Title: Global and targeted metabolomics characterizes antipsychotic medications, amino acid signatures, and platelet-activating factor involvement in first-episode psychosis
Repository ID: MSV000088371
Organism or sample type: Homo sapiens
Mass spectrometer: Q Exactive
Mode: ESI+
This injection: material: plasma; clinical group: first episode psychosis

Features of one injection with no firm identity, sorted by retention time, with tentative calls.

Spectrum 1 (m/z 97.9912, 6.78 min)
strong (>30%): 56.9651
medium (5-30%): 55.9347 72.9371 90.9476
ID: Likely inorganic or metal-containing ion.

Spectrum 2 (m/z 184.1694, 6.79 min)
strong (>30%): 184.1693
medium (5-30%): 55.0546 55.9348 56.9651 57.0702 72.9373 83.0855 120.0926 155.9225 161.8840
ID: The ion is C11H22NO+.

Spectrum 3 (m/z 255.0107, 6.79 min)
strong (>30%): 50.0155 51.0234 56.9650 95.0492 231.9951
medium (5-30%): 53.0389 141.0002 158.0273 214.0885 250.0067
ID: Small ions: 53.0389 C4H5+, 51.0234 C4H3+. Formula: undetermined. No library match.

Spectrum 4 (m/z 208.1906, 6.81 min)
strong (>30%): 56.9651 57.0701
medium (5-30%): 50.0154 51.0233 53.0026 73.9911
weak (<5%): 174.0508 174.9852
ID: Formula: undetermined. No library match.

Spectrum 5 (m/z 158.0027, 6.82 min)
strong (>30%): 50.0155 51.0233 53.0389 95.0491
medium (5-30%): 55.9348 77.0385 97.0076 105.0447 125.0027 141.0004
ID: Small ions: 51.0233 C4H3+. Formula: undetermined. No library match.

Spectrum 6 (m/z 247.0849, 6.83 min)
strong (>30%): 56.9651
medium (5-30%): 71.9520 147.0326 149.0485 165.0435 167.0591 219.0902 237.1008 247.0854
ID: Reads as calcium adduct ion (CaC9H19O5+).

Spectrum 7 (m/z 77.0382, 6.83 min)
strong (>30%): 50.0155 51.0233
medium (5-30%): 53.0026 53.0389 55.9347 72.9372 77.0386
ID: Best ion formula, uncertain: C6H5+.
Candidates for C6H6O [M+H-H2O]+, with the chance of each: Phenol, Oc1ccccc1, p=40%; none of these, p=60%
Annotated peaks: 50.0155 C4H2+•; 51.0233 C4H3+; 77.0386 precursor

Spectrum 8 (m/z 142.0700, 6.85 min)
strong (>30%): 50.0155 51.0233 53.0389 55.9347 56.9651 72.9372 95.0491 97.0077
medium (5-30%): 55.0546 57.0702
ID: Small ions: 57.0702 C4H9+, 55.0546 C4H7+, 53.0389 C4H5+, 51.0233 C4H3+. Formula: undetermined. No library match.

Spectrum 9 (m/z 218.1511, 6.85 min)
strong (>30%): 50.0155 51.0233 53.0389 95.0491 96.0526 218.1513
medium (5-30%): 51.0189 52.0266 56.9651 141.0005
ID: Ion C12H21NNaO+, likely [M+Na]+ of C12H21NO; structure open. Another ion of the same compound would help confirm this.
Annotated peaks: 50.0155 C4H2+•; 51.0233 C4H3+; 53.0389 C4H5+; 95.0491 C6H7O+; 218.1513 precursor

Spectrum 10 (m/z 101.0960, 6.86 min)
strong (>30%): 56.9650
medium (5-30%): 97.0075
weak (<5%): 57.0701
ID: The ion is C6H13O+. Some main peaks are unassigned, so the spectrum may be mixed.

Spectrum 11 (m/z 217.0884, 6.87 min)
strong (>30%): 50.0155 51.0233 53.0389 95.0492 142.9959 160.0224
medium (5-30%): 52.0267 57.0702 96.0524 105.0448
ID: Small ions: 95.0492 C6H7O+, 57.0702 C4H9+, 53.0389 C4H5+, 51.0233 C4H3+. Tentative formulas, best first: C10H17O3S+ (score 0.15, explains 54%). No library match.

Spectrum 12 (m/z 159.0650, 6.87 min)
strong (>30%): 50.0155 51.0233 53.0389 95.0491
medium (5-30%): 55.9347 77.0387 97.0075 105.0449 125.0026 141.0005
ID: Ion C7H11O4+, likely [M+H]+ of C7H10O4; structure open.
Annotated peaks: 50.0155 C4H2+•; 51.0233 C4H3+; 53.0389 C4H5+; 77.0387 C6H5+; 95.0491 C6H7O+

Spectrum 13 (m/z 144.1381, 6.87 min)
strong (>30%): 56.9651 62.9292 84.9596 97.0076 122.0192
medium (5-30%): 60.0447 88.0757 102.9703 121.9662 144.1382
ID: Ion C8H18NO+, likely [M+H]+ of C8H17NO; structure open. Some main peaks are unassigned, so the spectrum may be mixed.

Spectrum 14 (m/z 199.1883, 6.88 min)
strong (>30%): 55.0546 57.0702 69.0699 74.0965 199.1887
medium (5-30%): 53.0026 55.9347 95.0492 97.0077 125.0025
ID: Small ions: 74.0965 C4H12N+. Formula: undetermined. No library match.

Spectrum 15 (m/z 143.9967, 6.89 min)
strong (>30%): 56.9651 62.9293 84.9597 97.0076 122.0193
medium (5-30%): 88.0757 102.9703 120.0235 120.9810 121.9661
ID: Likely inorganic or metal-containing ion. A better scan would help confirm this.
